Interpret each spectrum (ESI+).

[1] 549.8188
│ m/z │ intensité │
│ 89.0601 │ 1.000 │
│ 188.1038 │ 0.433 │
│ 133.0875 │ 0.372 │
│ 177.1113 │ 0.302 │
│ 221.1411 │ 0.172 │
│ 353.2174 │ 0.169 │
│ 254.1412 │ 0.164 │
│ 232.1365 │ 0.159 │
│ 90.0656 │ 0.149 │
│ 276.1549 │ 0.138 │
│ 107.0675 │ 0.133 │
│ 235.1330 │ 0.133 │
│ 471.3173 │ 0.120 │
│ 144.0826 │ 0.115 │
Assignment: Fragments with one fitting formula: 89.0601 C4H9O2+. Possible markers: 89.0601 (polyethylene glycol unit). RT = 3.6 min

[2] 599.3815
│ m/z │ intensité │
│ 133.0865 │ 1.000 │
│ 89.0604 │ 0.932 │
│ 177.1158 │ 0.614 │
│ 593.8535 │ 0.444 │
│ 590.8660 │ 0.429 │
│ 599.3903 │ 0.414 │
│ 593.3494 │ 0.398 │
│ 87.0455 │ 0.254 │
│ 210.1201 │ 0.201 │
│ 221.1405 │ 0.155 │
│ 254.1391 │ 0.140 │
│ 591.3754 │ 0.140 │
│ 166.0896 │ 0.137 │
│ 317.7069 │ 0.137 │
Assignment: Fragments with one fitting formula: 89.0604 C4H9O2+. Possible markers: 89.0604 (polyethylene glycol unit). RT = 3.7 min

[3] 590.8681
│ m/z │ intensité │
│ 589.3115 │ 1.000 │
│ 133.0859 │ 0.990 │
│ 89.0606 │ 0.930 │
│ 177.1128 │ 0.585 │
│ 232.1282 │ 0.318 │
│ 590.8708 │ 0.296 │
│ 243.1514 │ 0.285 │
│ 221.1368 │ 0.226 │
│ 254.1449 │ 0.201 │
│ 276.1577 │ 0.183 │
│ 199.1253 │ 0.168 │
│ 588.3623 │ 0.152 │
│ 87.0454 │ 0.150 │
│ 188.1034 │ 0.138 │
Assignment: Unknown. RT = 3.7 min

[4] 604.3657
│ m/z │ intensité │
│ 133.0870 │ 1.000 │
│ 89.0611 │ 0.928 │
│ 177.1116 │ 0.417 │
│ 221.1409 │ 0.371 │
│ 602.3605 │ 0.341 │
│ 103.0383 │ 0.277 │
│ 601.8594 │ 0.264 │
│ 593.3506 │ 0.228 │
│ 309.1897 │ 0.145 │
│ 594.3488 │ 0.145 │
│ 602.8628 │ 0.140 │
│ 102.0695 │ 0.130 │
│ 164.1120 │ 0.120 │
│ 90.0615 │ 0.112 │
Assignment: Composition C30H54NO11+; not identified further. A better scan would help confirm this. RT = 3.7 min

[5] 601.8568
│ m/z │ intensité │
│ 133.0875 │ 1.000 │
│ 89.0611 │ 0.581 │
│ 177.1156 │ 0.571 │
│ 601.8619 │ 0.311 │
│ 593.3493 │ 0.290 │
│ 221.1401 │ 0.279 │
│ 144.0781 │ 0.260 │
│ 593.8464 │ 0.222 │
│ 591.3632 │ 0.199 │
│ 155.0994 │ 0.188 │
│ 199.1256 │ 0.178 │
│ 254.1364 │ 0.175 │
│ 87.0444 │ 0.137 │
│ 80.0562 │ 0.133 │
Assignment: Fragments with one fitting formula: 87.0444 C4H7O2+. RT = 3.7 min

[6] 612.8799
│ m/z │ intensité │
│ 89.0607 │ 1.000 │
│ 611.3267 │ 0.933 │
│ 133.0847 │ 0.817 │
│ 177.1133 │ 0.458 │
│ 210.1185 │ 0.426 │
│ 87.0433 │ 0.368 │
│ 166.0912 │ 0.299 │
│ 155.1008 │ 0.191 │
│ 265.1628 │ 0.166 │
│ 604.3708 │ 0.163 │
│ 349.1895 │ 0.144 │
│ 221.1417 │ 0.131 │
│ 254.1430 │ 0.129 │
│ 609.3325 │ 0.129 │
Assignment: Fragments with one fitting formula: 87.0433 C4H7O2+. RT = 3.7 min

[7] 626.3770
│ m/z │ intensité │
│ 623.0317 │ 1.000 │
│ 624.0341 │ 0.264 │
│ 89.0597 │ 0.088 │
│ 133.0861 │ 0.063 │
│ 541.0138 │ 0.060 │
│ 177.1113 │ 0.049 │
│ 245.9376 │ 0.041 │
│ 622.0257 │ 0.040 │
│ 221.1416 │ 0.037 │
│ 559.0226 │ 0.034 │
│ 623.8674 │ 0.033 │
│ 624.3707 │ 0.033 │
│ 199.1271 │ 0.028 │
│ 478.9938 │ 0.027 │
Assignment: Fragments with one fitting formula: 89.0597 C4H9O2+. RT = 3.7 min

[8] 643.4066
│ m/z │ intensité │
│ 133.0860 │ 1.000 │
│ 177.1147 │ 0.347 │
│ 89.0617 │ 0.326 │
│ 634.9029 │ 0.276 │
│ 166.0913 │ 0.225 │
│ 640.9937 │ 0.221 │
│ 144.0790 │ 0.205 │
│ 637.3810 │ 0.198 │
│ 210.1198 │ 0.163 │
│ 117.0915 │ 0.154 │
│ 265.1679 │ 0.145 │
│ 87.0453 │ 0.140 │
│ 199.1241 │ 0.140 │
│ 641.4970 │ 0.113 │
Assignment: Tentative composition C34H59O11+. A better scan would help confirm this. RT = 3.7 min

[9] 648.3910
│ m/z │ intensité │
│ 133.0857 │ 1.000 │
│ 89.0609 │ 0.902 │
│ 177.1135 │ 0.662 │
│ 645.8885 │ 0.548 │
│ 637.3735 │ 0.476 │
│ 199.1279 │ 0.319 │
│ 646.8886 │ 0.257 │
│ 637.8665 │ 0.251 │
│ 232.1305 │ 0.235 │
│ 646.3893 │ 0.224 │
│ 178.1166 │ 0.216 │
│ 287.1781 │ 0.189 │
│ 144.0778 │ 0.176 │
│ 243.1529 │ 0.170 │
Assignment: Tentative composition C32H58NO12+. A better scan would help confirm this. RT = 3.7 min

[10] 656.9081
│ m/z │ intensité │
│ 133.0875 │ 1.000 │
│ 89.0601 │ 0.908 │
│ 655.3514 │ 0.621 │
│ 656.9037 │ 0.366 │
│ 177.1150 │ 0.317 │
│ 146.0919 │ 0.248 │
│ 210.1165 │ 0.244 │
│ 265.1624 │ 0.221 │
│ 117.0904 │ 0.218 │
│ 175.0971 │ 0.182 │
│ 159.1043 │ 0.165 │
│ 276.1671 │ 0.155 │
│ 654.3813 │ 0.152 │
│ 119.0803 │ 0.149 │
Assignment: Fragments with one fitting formula: 146.0919 C5H12N3O2+, 119.0803 C4H11N2O2+, 89.0601 C4H9O2+. Possible markers: 89.0601 (polyethylene glycol unit). RT = 3.7 min

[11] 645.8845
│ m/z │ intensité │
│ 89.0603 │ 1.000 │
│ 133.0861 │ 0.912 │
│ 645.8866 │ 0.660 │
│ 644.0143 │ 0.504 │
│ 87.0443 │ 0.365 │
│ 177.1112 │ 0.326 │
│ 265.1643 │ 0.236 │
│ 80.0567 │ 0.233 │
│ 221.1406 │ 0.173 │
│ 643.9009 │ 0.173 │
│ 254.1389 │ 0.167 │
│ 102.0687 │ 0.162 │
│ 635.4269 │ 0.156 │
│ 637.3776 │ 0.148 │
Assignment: Fragments with one fitting formula: 89.0603 C4H9O2+, 87.0443 C4H7O2+. Possible markers: 89.0603 (polyethylene glycol unit). RT = 3.7 min

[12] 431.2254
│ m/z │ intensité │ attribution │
│ 431.2254 │ 1.000 │ C19H36NaO9+ (precursor) │
│ 133.0867 │ 0.135 │  │
│ 89.0602 │ 0.109 │ C4H9O2+ │
│ 177.1118 │ 0.034 │ C8H17O4+ │
│ 87.0439 │ 0.027 │ C4H7O2+ │
│ 155.1008 │ 0.026 │  │
│ 199.1246 │ 0.023 │  │
│ 221.1401 │ 0.018 │  │
│ 80.0548 │ 0.017 │  │
│ 178.1122 │ 0.013 │  │
│ 146.0961 │ 0.010 │  │
│ 168.1091 │ 0.010 │  │
│ 165.0693 │ 0.010 │ C13H9+ │
│ 322.0665 │ 0.009 │  │
Assignment: Tentative composition C19H36NaO9+. Another ion of the same compound would help confirm this. (p = 0.67). RT = 3.8 min

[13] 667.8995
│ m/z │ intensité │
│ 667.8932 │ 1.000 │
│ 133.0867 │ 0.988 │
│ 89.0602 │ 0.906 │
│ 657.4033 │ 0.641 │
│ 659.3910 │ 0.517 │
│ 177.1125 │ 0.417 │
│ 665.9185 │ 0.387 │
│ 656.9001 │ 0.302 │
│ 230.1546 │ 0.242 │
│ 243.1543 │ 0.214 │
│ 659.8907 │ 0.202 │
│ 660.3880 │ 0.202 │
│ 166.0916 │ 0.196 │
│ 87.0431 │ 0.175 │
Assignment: Fragments with one fitting formula: 89.0602 C4H9O2+, 87.0431 C4H7O2+. Possible markers: 89.0602 (polyethylene glycol unit). RT = 3.8 min

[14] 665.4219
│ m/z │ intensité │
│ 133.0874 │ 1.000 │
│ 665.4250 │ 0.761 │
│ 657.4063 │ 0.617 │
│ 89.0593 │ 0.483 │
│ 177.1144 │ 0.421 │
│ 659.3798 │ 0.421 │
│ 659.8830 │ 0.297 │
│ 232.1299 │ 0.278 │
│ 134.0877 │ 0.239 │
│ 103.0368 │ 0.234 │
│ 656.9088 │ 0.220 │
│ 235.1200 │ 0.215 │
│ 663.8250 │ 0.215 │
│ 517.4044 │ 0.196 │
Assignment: Tentative composition C32H66KO11+. A better scan would help confirm this. Some main peaks are unassigned, so the spectrum may be mixed. RT = 3.8 min

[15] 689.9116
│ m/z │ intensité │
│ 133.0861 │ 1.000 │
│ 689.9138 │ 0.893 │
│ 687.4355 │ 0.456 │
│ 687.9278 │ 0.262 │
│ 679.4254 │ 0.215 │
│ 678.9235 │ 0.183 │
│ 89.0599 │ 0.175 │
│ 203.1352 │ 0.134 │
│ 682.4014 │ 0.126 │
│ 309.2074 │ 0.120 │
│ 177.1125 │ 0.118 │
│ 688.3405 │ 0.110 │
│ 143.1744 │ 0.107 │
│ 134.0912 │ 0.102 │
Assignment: Fragments with one fitting formula: 89.0599 C4H9O2+. Possible markers: 89.0599 (polyethylene glycol unit). RT = 3.8 min

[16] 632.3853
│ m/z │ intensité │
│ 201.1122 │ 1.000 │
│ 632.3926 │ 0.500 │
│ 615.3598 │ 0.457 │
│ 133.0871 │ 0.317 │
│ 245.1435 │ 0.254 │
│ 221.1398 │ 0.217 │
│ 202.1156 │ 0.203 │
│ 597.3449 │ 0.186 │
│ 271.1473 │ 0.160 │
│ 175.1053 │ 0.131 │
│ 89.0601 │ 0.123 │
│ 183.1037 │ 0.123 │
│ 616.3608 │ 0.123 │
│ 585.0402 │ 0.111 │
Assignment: Neutral losses: NH3 to 615.3598, H2O + NH3 to 597.3449. Fragments with one fitting formula: 89.0601 C4H9O2+. RT = 3.8 min

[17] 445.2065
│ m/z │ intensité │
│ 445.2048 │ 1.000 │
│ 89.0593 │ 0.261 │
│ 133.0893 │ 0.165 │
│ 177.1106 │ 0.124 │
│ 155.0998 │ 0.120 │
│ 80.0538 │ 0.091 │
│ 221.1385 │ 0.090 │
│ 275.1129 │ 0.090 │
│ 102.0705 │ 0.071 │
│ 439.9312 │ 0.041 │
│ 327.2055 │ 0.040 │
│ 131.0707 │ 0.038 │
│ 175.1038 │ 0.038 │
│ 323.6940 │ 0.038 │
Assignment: Fragments with one fitting formula: 131.0707 C6H11O3+, 89.0593 C4H9O2+. Possible markers: 89.0593 (polyethylene glycol unit). RT = 3.8 min

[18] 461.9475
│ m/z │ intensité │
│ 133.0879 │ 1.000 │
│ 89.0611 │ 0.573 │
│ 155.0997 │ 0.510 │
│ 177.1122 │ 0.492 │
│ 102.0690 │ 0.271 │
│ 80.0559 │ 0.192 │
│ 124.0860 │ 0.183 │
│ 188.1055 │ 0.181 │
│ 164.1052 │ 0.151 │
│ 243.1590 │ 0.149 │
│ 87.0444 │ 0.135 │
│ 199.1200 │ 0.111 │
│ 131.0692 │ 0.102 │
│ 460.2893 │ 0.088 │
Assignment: Fragments with one fitting formula: 124.0860 C6H10N3+, 87.0444 C4H7O2+. RT = 3.8 min

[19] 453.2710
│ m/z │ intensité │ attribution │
│ 215.1273 │ 1.000 │ C11H19O4+ │
│ 435.2530 │ 0.219 │  │
│ 133.0857 │ 0.206 │  │
│ 177.1089 │ 0.171 │  │
│ 155.1054 │ 0.120 │ C9H15O2+ │
│ 347.2052 │ 0.104 │ C17H31O7+ │
│ 259.1540 │ 0.101 │ C13H23O5+ │
│ 103.0377 │ 0.097 │  │
│ 216.1324 │ 0.092 │  │
│ 97.1050 │ 0.090 │  │
│ 102.0667 │ 0.086 │  │
│ 197.1177 │ 0.083 │ C11H17O3+ │
│ 125.0965 │ 0.081 │ C8H13O+ │
│ 89.0615 │ 0.079 │  │
Assignment: Likely formula C21H40O10 ([M+H]+, ion C21H41O10+). (p = 0.79). RT = 3.8 min.
Ranked candidates for C21H40O10 [M+H]+: 0.20 O=C(O)CCCCCCCC(=O)OCCOCCOCCOCCOCCOCCO (in silico) | 0.80 none of these

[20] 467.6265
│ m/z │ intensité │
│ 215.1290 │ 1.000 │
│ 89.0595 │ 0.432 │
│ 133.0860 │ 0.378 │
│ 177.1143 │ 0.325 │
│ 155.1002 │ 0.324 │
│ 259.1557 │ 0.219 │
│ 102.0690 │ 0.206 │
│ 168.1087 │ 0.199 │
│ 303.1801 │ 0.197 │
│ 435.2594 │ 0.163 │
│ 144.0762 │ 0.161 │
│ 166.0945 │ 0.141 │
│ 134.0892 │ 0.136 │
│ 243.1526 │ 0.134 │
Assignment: Fragments with one fitting formula: 144.0762 C5H10N3O2+, 89.0595 C4H9O2+. Possible markers: 89.0595 (polyethylene glycol unit). RT = 3.8 min

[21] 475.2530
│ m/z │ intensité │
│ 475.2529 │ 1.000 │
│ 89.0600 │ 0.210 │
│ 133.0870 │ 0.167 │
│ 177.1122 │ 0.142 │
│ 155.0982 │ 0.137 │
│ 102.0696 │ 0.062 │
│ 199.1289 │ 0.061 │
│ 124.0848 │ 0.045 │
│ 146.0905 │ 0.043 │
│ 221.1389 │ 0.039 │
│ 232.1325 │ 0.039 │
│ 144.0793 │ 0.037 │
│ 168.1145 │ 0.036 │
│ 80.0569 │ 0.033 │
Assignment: Fragments with one fitting formula: 89.0600 C4H9O2+. Possible markers: 89.0600 (polyethylene glycol unit). RT = 3.8 min

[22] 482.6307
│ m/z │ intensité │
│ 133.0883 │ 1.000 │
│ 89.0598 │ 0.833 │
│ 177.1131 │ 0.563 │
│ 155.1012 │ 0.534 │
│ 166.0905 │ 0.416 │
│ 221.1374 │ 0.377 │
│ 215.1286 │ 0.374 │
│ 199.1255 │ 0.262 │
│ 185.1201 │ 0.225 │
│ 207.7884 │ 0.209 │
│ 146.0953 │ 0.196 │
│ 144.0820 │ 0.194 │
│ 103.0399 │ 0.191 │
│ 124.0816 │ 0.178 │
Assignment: Fragments with one fitting formula: 146.0953 C10H12N+, 89.0598 C4H9O2+. Possible markers: 89.0598 (polyethylene glycol unit). RT = 3.8 min

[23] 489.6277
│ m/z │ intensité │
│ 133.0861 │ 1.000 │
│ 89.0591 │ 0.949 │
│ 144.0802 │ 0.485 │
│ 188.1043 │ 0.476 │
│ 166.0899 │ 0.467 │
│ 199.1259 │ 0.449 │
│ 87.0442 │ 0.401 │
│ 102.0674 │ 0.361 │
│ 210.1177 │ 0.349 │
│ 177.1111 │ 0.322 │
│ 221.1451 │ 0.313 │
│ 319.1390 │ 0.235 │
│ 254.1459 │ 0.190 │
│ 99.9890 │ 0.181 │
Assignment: Fragments with one fitting formula: 144.0802 C10H10N+, 89.0591 C4H9O2+, 87.0442 C4H7O2+. Possible markers: 89.0591 (polyethylene glycol unit). RT = 3.8 min

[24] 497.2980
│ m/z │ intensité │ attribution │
│ 215.1283 │ 1.000 │ C11H19O4+ │
│ 133.0877 │ 0.624 │  │
│ 89.0600 │ 0.601 │ C4H9O2+ │
│ 124.0818 │ 0.205 │  │
│ 479.2829 │ 0.202 │ C23H43O10+ (loss of H2O) │
│ 177.1120 │ 0.176 │ C8H17O4+ │
│ 166.0917 │ 0.166 │  │
│ 259.1553 │ 0.157 │  │
│ 155.1012 │ 0.143 │  │
│ 131.0704 │ 0.135 │ C6H11O3+ │
│ 216.1313 │ 0.134 │  │
│ 309.1757 │ 0.133 │  │
│ 221.1379 │ 0.128 │ C10H21O5+ │
│ 199.1194 │ 0.125 │  │
Assignment: Likely formula C23H44O11 ([M+H]+, ion C23H45O11+). A better scan would help confirm this. (p = 0.71). RT = 3.8 min.
Ranked candidates for C23H44O11 [M+H]+: 0.11 O=C(O)CCCCCCCC(=O)OCCOCCOCCOCCOCCOCCOCCO (in silico) | 0.89 none of these

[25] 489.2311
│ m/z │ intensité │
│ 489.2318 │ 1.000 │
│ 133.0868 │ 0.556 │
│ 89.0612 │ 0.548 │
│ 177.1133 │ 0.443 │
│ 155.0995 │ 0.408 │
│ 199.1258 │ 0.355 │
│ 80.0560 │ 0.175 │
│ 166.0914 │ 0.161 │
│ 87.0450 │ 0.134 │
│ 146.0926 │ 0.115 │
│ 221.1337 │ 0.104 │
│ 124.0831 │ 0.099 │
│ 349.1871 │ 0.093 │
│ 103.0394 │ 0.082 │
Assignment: Tentative composition C19H33N6O9+. This spectrum alone may not be enough to confirm it. RT = 3.8 min

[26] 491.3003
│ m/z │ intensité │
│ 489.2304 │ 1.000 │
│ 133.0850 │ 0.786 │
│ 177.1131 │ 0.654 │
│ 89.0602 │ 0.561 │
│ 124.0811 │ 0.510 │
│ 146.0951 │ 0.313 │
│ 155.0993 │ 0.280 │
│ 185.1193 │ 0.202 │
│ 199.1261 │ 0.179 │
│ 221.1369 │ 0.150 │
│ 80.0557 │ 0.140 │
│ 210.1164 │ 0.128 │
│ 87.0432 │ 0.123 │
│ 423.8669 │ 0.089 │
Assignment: Fragments with one fitting formula: 89.0602 C4H9O2+, 87.0432 C4H7O2+. Possible markers: 89.0602 (polyethylene glycol unit). RT = 3.9 min

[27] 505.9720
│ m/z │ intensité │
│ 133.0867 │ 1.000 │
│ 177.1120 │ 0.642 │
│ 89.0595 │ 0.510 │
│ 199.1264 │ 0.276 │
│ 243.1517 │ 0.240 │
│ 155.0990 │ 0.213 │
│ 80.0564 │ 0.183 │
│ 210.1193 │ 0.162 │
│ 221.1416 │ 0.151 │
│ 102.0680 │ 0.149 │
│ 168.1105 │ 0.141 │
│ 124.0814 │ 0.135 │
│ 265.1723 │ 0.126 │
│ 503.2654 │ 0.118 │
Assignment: Fragments with one fitting formula: 89.0595 C4H9O2+. Possible markers: 89.0595 (polyethylene glycol unit). RT = 3.9 min

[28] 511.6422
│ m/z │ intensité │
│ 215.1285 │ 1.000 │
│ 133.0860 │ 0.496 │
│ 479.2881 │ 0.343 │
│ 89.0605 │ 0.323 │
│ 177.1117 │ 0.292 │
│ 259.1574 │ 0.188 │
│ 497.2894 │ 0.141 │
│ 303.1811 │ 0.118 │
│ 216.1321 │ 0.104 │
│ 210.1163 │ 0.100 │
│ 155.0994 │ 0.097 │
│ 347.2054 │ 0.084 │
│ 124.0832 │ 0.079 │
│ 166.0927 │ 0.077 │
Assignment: Fragments with one fitting formula: 89.0605 C4H9O2+. Possible markers: 89.0605 (polyethylene glycol unit). RT = 3.9 min

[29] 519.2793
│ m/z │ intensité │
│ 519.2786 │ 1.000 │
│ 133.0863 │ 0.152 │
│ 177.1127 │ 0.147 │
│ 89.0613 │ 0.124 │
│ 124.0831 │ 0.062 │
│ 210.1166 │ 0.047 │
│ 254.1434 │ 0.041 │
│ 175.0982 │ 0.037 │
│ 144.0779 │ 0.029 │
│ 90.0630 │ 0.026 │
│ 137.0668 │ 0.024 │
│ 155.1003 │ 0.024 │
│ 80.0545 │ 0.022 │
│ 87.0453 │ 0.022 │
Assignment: Tentative composition C25H43O11+. A better scan would help confirm this. RT = 3.9 min

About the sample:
Organism: Homo sapiens
Instrument: maXis impact HD
Preparation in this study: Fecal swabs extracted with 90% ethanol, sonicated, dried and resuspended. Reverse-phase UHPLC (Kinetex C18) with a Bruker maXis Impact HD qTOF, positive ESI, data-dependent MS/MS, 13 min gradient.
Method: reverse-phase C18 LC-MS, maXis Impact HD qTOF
Extract: 90% ethanol-water
Material: stool (fecal swab)
Data set: American Gut Phase 1 - Metabolomics
